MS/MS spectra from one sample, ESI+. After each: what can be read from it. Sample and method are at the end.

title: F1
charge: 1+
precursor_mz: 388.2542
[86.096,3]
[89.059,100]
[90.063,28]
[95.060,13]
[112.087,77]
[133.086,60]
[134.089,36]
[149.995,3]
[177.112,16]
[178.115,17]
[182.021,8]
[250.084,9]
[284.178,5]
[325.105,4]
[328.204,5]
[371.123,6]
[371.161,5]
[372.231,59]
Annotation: Likely Octaethylene glycol, OCCOCCOCCOCCOCCOCCOCCOCCO (C16H34O9, [M+NH4]+). Some main peaks are unassigned, so the spectrum may be mixed. Retention time: 3.3 min.

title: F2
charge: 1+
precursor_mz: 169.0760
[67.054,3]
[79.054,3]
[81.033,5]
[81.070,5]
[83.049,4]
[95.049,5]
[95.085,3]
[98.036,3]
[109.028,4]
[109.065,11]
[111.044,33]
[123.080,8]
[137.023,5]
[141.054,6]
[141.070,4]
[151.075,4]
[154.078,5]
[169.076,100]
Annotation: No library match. No formula scored well. Fragments with one fitting formula: 141.070 C11H9+, 95.085 C7H11+, 81.070 C6H9+, 79.054 C6H7+, 67.054 C5H7+. Retention time: 3.3 min.

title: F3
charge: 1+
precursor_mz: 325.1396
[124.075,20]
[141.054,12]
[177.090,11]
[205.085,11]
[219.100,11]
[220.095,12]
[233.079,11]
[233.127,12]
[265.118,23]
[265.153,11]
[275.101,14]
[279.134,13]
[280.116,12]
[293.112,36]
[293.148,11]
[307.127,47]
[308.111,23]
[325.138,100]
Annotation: Ion formula C15H21N2O6+; adduct and structure open. Retention time: 3.4 min.
Peaks: m/z 124.075 C7H10NO+; m/z 141.054 C7H9O3+ loss of C8H12N2O3; m/z 177.090 C11H13O2+ loss of C4H8N2O4; m/z 205.085 C12H13O3+ loss of C3H8N2O3; m/z 233.127 C13H17N2O2+ loss of C2H4O4; m/z 265.118 C13H17N2O4+ loss of C2H4O2; m/z 275.101 C14H15N2O4+ loss of CH6O2; m/z 279.134 C14H19N2O4+ loss of CH2O2; m/z 325.138 C15H21N2O6+ precursor

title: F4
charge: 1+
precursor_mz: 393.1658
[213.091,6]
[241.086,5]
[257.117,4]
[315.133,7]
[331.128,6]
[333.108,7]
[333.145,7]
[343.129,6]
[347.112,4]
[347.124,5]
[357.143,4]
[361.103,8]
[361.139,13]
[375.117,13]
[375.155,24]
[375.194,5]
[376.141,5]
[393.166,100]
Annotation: Ion formula probably C19H25N2O7+. A better scan would help confirm this. Retention time: 3.2 min.
Peaks: m/z 213.091 C14H13O2+ loss of C5H12N2O5; m/z 241.086 C15H13O3+ loss of C4H12N2O4; m/z 257.117 C16H17O3+ loss of C3H8N2O4; m/z 315.133 C17H19N2O4+ loss of C2H6O3; m/z 331.128 C17H19N2O5+ loss of C2H6O2; m/z 333.108 C16H17N2O6+ loss of C3H8O; m/z 333.145 C17H21N2O5+ loss of C2H4O2; m/z 343.129 C18H19N2O5+ loss of CH6O2; m/z 347.112 C18H19O7+ loss of CH6N2; m/z 347.124 C17H19N2O6+ loss of C2H6O; m/z 357.143 C19H21N2O5+ loss of 2 H2O; m/z 361.139 C18H21N2O6+ loss of CH4O; m/z 375.155 C19H23N2O6+ loss of H2O; m/z 393.166 C19H25N2O7+ precursor

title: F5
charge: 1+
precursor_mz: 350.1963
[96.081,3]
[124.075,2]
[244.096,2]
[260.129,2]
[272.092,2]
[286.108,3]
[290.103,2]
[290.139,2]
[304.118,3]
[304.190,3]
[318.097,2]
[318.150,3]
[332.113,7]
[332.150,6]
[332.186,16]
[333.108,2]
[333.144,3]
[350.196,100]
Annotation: Ion formula probably C19H28NO5+. A better scan would help confirm this. Retention time: 3.3 min.

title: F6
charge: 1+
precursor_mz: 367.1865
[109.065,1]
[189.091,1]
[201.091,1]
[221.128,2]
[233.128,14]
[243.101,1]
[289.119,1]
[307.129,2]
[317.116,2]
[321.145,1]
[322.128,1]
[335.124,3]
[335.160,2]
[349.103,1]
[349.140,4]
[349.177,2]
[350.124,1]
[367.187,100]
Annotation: Ion formula probably C18H27N2O6+. Another ion of the same compound would help confirm this. Retention time: 3.3 min.
Peaks: m/z 109.065 C7H9O+; m/z 189.091 C12H13O2+ loss of C6H14N2O4; m/z 201.091 C13H13O2+ loss of C5H14N2O4; m/z 221.128 C12H17N2O2+ loss of C6H10O4; m/z 233.128 C13H17N2O2+ loss of C5H10O4; m/z 243.101 C15H15O3+ loss of C3H12N2O3; m/z 307.129 C15H19N2O5+ loss of C3H8O; m/z 321.145 C16H21N2O5+ loss of C2H6O; m/z 322.128 C16H20NO6+ loss of C2H7N; m/z 335.160 C17H23N2O5+ loss of CH4O; m/z 367.187 C18H27N2O6+ precursor

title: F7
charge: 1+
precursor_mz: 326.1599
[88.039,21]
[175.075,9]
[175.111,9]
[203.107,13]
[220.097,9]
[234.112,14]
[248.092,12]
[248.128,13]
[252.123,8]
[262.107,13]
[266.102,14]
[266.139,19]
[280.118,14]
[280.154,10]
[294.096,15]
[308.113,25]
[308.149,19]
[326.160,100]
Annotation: Ion formula C16H24NO6+; adduct and structure open. Retention time: 3.3 min.
Peaks: m/z 88.039 C3H6NO2+; m/z 175.075 C11H11O2+ loss of C5H13NO4; m/z 175.111 C12H15O+ loss of C4H9NO5; m/z 203.107 C13H15O2+ loss of C3H9NO4; m/z 220.097 C12H14NO3+ loss of C4H10O3; m/z 234.112 C13H16NO3+ loss of C3H8O3; m/z 248.092 C13H14NO4+ loss of C3H10O2; m/z 248.128 C14H18NO3+ loss of C2H6O3; m/z 252.123 C13H18NO4+ loss of C3H6O2; m/z 262.107 C14H16NO4+ loss of C2H8O2; m/z 266.102 C13H16NO5+ loss of C3H8O; m/z 266.139 C14H20NO4+ loss of C2H4O2; m/z 280.118 C14H18NO5+ loss of C2H6O; m/z 280.154 C15H22NO4+ loss of CH2O2; m/z 308.149 C16H22NO5+ loss of H2O; m/z 326.160 C16H24NO6+ precursor

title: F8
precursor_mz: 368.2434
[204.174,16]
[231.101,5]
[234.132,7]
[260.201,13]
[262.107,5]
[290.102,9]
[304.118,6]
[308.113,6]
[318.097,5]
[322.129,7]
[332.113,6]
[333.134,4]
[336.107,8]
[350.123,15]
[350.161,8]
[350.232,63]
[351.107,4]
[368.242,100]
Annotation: Ion formula probably C20H34NO5+. Retention time: 3.3 min.
Peaks: m/z 204.174 C14H22N+ loss of C6H12O5; m/z 260.201 C17H26NO+ loss of C3H8O4; m/z 350.232 C20H32NO4+ loss of H2O; m/z 368.242 C20H34NO5+ precursor

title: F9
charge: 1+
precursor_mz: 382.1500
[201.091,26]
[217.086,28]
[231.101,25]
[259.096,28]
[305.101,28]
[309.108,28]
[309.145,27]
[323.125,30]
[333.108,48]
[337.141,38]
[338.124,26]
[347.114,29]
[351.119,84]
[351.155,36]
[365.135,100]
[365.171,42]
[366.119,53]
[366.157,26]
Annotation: Ion formula C18H24NO8+; adduct and structure open. Retention time: 3.3 min.

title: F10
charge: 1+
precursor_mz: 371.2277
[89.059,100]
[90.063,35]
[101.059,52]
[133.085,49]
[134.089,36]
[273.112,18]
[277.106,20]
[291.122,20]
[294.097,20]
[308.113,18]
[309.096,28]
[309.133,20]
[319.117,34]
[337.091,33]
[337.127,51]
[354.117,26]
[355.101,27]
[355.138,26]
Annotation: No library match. No formula scored well. Fragments with one fitting formula: 133.085 C6H13O3+, 101.059 C5H9O2+, 89.059 C4H9O2+. Possible markers: 133.085 (polyethylene glycol unit), 89.059 (polyethylene glycol unit). Retention time: 3.3 min.

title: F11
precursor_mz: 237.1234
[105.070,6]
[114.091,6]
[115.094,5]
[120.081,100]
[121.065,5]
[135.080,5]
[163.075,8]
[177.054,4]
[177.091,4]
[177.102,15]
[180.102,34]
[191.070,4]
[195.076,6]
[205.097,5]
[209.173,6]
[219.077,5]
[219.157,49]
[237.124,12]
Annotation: [M+H]+ of C12H16N2O3; a weak lead is methyl (2S)-2-[(2-aminoacetyl)amino]-3-phenylpropanoate, COC(=O)C(Cc1ccccc1)NC(=O)CN or something close to it. Likely class: Carboxylic acids and derivatives. Retention time: 3.3 min.
Peaks: m/z 105.070 C8H9+ loss of C4H8N2O3; m/z 114.091 C6H12NO+ loss of C6H5NO2; m/z 120.081 C8H10N+ loss of C4H7NO3; m/z 121.065 C8H9O+ loss of C4H8N2O2; m/z 135.080 C9H11O+ loss of C3H6N2O2; m/z 163.075 C10H11O2+ loss of C2H6N2O; m/z 177.102 C10H13N2O+ loss of C2H4O2; m/z 180.102 C10H14NO2+ loss of C2H3NO; m/z 191.070 C11H11O3+ loss of CH6N2; m/z 195.076 C9H11N2O3+ loss of C3H6; m/z 205.097 C11H13N2O2+ loss of CH4O; m/z 237.124 C12H17N2O3+ precursor
Chance of each structure for C12H16N2O3 [M+H]+: 0.52 methyl (2S)-2-[(2-aminoacetyl)amino]-3-phenylpropanoate, COC(=O)C(Cc1ccccc1)NC(=O)CN; 0.48 not listed

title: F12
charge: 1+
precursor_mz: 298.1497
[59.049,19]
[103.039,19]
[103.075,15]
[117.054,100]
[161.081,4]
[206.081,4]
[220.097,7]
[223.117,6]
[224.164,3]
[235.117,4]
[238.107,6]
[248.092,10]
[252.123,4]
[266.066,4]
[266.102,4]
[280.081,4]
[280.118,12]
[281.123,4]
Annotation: [M+NH4]+ of C11H20O8; best candidate, uncertain: COC(=O)COCCOCCOCCOCC(=O)O. Likely class: Carboxylic acids and derivatives. Retention time: 3.3 min.
Peaks: m/z 59.049 C3H7O+; m/z 103.039 C4H7O3+ loss of C7H17NO5; m/z 103.075 C5H11O2+ loss of C6H13NO6; m/z 117.054 C5H9O3+ loss of C6H15NO5; m/z 161.081 C7H13O4+ loss of C4H11NO4; m/z 223.117 C9H19O6+ loss of C2H5NO2; m/z 235.117 C10H19O6+ loss of CH5NO2
Chance of each structure for C11H20O8 [M+NH4]+: 0.52 COC(=O)COCCOCCOCCOCC(=O)O; 0.48 not listed

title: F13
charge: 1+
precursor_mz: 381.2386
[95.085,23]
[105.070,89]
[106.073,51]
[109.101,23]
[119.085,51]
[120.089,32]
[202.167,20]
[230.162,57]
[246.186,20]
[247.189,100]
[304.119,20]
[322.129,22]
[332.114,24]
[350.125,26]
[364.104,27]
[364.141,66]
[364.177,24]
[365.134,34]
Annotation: Ion formula probably C20H33N2O5+. Another ion of the same compound would help confirm this. Retention time: 3.2 min.
Peaks: m/z 95.085 C7H11+; m/z 105.070 C8H9+; m/z 109.101 C8H13+; m/z 119.085 C9H11+; m/z 247.189 C13H27O4+ loss of C7H6N2O

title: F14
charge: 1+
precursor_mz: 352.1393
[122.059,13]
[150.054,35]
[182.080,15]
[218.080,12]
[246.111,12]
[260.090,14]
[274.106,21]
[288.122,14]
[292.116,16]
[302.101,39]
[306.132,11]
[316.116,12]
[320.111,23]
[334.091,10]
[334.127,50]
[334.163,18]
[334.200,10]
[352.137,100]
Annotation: Ion C17H22NO7+, likely [M+H]+ of C17H21NO7; structure open. Retention time: 3.3 min.

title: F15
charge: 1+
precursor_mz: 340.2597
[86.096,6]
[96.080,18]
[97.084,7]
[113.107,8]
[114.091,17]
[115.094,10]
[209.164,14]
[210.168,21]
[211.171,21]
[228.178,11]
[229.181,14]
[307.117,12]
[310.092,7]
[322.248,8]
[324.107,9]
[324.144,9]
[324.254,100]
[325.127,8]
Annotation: Ion formula C18H34N3O3+; adduct and structure open. A better scan would help confirm this. Some main peaks are unassigned, so the spectrum may be mixed. Retention time: 3.4 min.

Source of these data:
Instrument: Orbitrap Fusion Lumos
Run details: method: positive mode, MS2, Orbitrap Fusion Lumos; material: algal extract mixed with marine dissolved organic matter
Title: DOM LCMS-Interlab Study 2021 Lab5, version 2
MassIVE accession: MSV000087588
